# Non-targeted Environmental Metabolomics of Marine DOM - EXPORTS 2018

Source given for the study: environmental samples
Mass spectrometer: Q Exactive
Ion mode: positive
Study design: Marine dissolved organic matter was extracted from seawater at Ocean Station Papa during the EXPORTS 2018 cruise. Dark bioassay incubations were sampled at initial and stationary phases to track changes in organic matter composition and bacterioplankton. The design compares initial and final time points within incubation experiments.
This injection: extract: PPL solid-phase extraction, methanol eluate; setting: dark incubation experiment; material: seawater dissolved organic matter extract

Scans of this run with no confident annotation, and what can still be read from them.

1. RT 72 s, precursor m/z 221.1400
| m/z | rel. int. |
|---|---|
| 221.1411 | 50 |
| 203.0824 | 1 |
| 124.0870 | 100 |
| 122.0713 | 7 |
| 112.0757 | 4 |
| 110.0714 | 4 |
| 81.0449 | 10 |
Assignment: Ion C11H17N4O+, likely [M+H]+ of C11H16N4O; structure open. Estimated probability 0.76.
Assigned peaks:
81.0449 C4H5N2+
110.0714 C5H8N3+
122.0713 C6H8N3+
124.0870 C6H10N3+
221.1411 C11H17N4O+ precursor

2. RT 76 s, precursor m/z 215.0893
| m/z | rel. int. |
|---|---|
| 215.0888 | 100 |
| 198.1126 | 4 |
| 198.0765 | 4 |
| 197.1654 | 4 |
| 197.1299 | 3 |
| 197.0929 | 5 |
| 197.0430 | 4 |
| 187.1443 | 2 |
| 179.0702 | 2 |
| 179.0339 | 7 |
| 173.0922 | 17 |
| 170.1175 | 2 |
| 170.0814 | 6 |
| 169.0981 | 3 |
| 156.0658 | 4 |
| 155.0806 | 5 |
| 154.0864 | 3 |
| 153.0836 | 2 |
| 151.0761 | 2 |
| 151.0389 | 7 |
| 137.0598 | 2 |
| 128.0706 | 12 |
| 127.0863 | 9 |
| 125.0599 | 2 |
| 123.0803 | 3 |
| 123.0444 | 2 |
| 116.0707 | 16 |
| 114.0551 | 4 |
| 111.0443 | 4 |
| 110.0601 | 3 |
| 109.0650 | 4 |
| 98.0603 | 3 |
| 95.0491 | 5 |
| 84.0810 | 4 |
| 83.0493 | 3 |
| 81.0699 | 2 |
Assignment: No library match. No confident formula. Small ions: 173.0922 C7H13N2O3+, 170.0814 C8H12NO3+, 156.0658 C7H10NO3+, 123.0803 C8H11O+, 110.0601 C6H8NO+, 98.0603 C5H8NO+, 84.0810 C5H10N+. Commonly read as 84.0810 (lysine or pipecolate immonium), though other structures fit.

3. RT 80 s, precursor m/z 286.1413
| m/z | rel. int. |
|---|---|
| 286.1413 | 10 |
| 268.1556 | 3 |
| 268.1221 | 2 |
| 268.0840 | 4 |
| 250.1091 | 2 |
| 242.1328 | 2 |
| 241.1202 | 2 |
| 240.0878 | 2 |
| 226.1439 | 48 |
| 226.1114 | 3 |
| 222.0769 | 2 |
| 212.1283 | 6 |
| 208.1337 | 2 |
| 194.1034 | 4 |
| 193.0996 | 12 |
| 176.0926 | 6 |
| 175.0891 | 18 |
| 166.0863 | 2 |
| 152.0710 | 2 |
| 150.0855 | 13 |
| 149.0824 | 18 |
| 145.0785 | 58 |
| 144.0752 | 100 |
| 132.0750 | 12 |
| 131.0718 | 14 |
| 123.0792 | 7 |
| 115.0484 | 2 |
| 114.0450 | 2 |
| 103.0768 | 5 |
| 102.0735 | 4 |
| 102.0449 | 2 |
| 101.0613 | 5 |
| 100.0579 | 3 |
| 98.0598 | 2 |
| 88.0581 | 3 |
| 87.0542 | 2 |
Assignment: Ion formula C15H21NNaO3+; adduct and structure open. This ion alone may not settle the call.

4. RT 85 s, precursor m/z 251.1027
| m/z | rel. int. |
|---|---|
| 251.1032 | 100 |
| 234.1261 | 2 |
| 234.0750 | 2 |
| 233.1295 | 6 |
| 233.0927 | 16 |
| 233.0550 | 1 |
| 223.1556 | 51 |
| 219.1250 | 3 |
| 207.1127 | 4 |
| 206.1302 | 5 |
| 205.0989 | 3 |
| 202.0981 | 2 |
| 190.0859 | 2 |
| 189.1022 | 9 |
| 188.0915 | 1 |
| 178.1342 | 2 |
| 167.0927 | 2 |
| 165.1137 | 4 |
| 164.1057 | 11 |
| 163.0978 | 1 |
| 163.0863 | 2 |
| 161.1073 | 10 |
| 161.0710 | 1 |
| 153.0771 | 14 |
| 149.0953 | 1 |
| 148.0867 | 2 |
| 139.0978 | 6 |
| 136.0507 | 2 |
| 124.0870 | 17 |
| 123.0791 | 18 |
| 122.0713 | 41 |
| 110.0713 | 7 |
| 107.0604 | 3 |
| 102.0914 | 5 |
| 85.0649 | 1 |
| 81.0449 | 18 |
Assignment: Ion formula C12H15N2O4+; adduct and structure open. This scan alone may not settle the call.

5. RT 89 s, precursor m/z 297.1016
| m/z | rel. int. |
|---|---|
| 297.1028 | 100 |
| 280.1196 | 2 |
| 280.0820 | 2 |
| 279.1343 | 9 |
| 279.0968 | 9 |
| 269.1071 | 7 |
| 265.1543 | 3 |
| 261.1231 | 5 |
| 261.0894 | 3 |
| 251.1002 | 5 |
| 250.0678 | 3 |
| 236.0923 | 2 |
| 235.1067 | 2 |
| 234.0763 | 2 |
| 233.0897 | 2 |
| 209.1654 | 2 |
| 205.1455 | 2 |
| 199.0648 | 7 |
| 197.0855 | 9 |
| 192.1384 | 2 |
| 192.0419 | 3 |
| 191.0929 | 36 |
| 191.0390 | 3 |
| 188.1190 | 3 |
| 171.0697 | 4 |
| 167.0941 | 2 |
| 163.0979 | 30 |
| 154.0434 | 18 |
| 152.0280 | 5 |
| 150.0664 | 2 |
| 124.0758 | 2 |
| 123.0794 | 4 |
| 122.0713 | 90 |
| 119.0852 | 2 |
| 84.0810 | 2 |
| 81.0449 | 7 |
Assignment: Ion C12H17N4O3S+, likely [M+H]+ of C12H16N4O3S; structure open. Estimated probability 0.72.
Assigned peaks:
81.0449 C4H5N2+
122.0713 C6H8N3+
152.0280 C6H6N3S+
154.0434 C6H8N3S+
163.0979 C8H11N4+
171.0697 C6H11N4S+
191.0929 C9H11N4O+
197.0855 C8H13N4S+
199.0648 C7H11N4OS+
269.1071 C11H17N4O2S+
297.1028 C12H17N4O3S+ precursor

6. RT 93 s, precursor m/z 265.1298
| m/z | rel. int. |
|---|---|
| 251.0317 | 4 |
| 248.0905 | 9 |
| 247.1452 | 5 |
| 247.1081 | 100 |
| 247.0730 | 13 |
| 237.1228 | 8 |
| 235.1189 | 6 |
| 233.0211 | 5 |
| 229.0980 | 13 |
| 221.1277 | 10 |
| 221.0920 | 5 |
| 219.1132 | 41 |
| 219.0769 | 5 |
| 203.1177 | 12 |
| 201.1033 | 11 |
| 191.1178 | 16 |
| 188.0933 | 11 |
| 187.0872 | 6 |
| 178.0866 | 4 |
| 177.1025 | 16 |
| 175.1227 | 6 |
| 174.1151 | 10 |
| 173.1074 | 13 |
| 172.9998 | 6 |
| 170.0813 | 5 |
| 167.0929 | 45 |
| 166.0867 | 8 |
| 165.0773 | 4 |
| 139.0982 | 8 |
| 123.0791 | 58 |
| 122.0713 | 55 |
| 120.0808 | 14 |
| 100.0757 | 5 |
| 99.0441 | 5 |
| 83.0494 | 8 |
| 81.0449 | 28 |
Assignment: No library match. No confident formula. Small ions: 173.1074 C11H13N2+, 167.0929 C7H11N4O+, 166.0867 C9H12NO2+, 139.0982 C6H11N4+, 122.0713 C6H8N3+, 120.0808 C8H10N+, 100.0757 C5H10NO+, 83.0494 C5H7O+, 81.0449 C4H5N2+.

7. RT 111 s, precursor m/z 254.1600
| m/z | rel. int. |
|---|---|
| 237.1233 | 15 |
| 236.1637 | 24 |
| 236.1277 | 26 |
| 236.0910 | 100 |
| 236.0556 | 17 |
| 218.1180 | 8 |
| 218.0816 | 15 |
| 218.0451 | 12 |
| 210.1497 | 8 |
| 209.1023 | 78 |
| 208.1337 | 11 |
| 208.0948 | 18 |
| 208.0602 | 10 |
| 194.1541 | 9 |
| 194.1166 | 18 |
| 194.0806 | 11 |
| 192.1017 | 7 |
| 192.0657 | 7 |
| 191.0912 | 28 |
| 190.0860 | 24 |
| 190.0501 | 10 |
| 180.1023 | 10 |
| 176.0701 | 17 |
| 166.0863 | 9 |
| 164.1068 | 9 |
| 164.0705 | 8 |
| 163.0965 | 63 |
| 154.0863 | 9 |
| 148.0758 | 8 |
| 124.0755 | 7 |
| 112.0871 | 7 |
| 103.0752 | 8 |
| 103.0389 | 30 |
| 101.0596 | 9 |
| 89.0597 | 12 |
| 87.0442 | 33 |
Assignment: Ion C10H24NO6+, likely [M+NH4]+ of C10H20O6; structure open.

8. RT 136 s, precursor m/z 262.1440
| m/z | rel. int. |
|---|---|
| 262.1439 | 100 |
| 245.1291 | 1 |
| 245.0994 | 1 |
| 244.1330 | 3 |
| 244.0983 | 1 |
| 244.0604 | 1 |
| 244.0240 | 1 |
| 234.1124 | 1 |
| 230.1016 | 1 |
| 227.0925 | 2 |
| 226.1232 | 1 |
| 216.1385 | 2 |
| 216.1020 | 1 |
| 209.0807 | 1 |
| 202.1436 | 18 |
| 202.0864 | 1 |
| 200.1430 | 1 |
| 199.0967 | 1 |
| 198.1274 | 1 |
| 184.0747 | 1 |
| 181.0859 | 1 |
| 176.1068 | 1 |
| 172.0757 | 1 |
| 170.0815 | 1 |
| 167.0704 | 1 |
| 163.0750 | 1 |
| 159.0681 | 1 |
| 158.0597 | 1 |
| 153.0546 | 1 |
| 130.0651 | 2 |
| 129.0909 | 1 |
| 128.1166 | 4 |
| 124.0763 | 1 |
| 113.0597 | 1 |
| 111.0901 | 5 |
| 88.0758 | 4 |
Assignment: Ion formula C15H20NO3+; adduct and structure open.

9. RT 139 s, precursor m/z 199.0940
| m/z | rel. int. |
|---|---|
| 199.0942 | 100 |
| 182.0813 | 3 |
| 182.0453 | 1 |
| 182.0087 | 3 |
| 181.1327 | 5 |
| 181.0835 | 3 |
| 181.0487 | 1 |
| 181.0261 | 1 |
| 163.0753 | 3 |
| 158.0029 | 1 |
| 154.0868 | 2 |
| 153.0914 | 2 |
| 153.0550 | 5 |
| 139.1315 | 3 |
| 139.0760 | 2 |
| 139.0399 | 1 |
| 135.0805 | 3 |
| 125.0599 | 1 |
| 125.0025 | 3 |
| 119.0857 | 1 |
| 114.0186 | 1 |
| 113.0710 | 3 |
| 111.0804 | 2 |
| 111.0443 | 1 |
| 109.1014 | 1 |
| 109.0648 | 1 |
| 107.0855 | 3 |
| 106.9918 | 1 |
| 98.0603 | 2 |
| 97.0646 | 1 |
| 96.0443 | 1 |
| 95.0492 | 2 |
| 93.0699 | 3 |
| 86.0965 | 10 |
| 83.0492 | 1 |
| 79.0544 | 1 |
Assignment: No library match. No confident formula. Losses from the precursor: H2O to 181.0835. Small ions: 154.0868 C8H12NO2+, 153.0550 C8H9O3+, 125.0599 C7H9O2+.

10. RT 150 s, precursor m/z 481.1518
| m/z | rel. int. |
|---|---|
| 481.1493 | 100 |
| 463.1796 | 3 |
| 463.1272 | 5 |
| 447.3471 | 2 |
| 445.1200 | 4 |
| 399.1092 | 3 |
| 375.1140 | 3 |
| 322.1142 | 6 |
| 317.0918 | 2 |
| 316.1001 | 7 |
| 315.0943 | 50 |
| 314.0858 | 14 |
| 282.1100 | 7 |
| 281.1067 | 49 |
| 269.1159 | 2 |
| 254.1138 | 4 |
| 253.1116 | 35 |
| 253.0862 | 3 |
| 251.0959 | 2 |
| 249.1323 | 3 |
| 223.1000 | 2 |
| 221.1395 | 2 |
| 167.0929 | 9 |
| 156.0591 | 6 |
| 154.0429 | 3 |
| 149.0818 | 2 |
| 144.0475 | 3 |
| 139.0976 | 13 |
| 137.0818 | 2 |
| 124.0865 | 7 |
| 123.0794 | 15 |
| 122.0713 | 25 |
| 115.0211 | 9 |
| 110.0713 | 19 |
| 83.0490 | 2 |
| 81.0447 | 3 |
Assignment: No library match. No confident formula. Small ions: 167.0929 C7H11N4O+, 139.0976 C6H11N4+, 124.0865 C6H10N3+, 122.0713 C6H8N3+, 110.0713 C5H8N3+, 81.0447 C4H5N2+. Commonly read as 110.0713 (histidine immonium), though other structures fit.

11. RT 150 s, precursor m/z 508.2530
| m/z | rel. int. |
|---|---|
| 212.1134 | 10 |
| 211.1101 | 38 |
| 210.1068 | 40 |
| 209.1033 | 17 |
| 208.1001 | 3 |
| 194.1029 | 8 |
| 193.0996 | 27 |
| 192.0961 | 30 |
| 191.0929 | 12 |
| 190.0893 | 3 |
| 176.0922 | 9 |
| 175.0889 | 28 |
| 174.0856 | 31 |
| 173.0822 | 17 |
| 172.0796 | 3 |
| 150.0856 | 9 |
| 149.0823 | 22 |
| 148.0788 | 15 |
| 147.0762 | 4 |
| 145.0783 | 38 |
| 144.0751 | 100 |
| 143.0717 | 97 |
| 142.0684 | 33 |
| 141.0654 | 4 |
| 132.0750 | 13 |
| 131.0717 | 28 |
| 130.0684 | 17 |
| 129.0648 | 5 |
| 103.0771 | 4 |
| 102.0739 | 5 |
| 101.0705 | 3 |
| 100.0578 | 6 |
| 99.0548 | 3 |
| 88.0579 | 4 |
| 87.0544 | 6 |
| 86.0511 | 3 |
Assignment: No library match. No confident formula. Small ions: 173.0822 C9H9N4+, 149.0823 C7H9N4+.

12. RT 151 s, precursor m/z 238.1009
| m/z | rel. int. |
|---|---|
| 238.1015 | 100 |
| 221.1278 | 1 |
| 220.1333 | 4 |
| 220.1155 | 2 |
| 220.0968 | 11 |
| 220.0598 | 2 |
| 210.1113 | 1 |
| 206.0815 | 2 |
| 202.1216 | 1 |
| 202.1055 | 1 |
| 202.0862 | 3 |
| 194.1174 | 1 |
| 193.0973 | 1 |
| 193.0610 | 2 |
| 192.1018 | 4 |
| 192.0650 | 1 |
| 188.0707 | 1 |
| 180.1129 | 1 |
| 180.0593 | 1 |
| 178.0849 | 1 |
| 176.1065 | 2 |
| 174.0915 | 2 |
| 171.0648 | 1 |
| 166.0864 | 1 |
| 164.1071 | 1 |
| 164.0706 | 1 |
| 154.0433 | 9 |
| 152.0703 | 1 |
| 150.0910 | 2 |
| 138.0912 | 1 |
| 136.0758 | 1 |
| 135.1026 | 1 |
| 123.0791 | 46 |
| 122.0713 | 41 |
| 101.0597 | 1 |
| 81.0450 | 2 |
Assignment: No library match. Candidate ion formulas, none certain: C11H16N3OS+ (54% of fragment height). Top candidate: [M+H]+ of C11H15N3OS. Assuming C11H16N3OS+: fragments: 176.1065 C11H14NO+, 174.0915 C11H12NO+, 154.0433 C6H8N3S+, 122.0713 C6H8N3+, 81.0450 C4H5N2+.

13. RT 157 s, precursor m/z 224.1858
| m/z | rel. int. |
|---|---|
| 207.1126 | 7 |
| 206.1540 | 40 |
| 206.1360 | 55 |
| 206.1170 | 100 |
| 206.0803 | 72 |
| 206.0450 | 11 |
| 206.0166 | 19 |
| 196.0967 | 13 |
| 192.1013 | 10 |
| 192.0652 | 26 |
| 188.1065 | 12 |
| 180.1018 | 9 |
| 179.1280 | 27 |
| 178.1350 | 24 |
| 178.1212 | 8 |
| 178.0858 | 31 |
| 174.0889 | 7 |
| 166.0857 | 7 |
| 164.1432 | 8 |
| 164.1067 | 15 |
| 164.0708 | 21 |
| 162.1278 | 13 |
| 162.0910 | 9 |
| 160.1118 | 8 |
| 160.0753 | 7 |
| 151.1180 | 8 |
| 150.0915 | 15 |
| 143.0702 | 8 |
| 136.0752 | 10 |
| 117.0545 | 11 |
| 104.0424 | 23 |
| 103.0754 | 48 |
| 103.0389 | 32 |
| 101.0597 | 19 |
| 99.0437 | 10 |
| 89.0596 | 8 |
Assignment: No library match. No confident formula. Losses from the precursor: C2H7N to 179.1280.

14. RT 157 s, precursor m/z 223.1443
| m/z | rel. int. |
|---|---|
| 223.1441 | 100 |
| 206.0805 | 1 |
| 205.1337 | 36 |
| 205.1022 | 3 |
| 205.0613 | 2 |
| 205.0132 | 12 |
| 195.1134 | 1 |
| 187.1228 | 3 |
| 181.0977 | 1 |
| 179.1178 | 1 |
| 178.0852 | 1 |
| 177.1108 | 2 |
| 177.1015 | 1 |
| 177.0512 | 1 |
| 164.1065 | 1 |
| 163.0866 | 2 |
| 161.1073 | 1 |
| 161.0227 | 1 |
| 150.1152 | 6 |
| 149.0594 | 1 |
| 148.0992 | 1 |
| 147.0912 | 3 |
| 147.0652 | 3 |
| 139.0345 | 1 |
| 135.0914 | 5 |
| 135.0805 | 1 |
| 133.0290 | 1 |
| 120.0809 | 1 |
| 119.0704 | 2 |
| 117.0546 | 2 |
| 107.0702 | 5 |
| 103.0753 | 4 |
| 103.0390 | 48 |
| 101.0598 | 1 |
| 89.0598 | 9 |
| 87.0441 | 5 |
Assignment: Tentative composition C12H19N2O2+.

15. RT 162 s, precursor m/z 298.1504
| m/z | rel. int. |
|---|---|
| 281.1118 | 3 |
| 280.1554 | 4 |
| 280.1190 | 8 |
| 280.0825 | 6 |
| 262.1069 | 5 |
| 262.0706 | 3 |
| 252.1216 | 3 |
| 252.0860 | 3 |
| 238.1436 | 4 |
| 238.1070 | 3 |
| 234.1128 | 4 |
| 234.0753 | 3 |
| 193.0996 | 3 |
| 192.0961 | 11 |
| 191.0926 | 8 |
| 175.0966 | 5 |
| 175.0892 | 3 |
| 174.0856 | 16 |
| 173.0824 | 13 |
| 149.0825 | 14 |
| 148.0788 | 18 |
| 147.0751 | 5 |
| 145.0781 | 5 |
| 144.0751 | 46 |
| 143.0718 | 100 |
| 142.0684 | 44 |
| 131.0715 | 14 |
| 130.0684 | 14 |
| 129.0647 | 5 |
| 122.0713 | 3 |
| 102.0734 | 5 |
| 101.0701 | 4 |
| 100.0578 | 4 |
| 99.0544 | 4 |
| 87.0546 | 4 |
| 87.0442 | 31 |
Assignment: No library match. No confident formula. Small ions: 149.0825 C7H9N4+, 87.0442 C4H7O2+.
